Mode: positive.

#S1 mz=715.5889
[397.3077,100] <C27H41O2+>|[398.3125,44]|[355.2621,36] <C24H35O2+>|[337.2524,36] <C24H33O+>|[245.1514,20]|[356.2594,9]|[213.1610,9]|[338.2552,8]|[225.1607,8]|[399.3138,7]|[199.1445,7]|[227.1450,6]|[247.1649,6]|[159.1169,6] <C12H15+>|[319.2418,6] <C24H31+>|[157.1015,5] <C12H13+>|[228.1512,5]|[246.1601,5]
Annotation: Likely formula C45H78O6 ([M+H]+, ion C45H79O6+). Class: Steroids and steroid derivatives. Estimated probability 0.83. RT = 7.5 min.
Possible structures for C45H78O6 [M+H]+ (probability): CCCCCCCCC=CCCCCCCCC(=O)OC1CCC2(C)C(C1)CC(O)C1C2CC(O)C2(C)C(C(C)CCC(=O)OC(C)C)CCC12 (in silico) (9%); CCCCCCCCC=CCCCCCCCC(=O)OC1CC2C(C(O)CC3CC(O)CCC32C)C2CCC(C(C)CCC(=O)OC(C)C)C12C (in silico) (3%); other (88%)

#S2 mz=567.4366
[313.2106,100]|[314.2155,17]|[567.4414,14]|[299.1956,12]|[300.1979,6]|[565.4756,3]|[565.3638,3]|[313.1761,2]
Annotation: Candidate ion formulas, none certain: C32H59N2O6+ (60% of fragment height). RT = 8.0 min

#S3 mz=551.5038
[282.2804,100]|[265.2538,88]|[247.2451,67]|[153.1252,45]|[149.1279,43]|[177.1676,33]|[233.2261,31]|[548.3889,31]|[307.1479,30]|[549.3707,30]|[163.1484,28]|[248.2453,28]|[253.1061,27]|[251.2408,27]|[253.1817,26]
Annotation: The ion is C35H67O4+. RT = 8.1 min

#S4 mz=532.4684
[532.4672,100] <precursor>|[234.1824,15] <C13H25NNaO+>|[529.3732,6]|[212.2014,6] <C13H26NO+>
Annotation: Tentatively the lipid Cer 32:1;O2 (C32H63NO3, [M+Na]+). This ion alone may not settle the call. Estimated probability 0.67. RT = 8.1 min

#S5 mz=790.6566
[397.3082,100] <C27H41O2+>|[398.3118,28]|[355.2625,26] <C24H35O2+>|[337.2516,23] <C24H33O+>|[245.1520,18] <C16H21O2+>|[415.3207,14] <C27H43O3+>|[338.2563,11]|[399.3151,11]|[319.2423,8] <C24H31+>|[356.2667,5]|[213.1594,5]|[416.3203,5]|[320.2436,4]|[695.6014,4]|[788.6829,3]|[787.6807,3]|[199.1448,3]|[246.1533,2]
Annotation: Best ion formula, uncertain: C48H88NO7+. Estimated probability 0.55. RT = 8.3 min

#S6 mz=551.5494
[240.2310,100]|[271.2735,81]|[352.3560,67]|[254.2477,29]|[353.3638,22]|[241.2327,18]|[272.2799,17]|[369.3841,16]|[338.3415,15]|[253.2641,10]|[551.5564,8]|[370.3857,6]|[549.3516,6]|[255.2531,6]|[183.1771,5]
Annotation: Candidate ion formulas, none certain: C35H71N2O2+ (73% of fragment height). RT = 8.4 min

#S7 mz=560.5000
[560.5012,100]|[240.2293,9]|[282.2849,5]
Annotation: The ion is C34H67NNaO3+. This ion alone may not settle the call. RT = 8.5 min

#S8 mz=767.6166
[767.6163,100] <precursor>|[469.3282,87] <C28H46NaO4+>|[470.3322,29]|[487.3324,7]|[488.3437,4]|[471.3320,3]|[469.2534,2]
Annotation: Best ion formula, uncertain: C47H84NaO6+. This ion alone may not settle the call. Estimated probability 0.78. RT = 8.6 min

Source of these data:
MS platform: maXis
Study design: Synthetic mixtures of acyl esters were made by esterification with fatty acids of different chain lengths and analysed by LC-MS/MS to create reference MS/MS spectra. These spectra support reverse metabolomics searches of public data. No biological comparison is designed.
Run type: standard
Material: synthetic acyl ester mixture with fatty acid C19:0
Method: LC-MS/MS, maXis Q-ToF, positive mode
Data set: Synthetic mixtures of acyl esters
MassIVE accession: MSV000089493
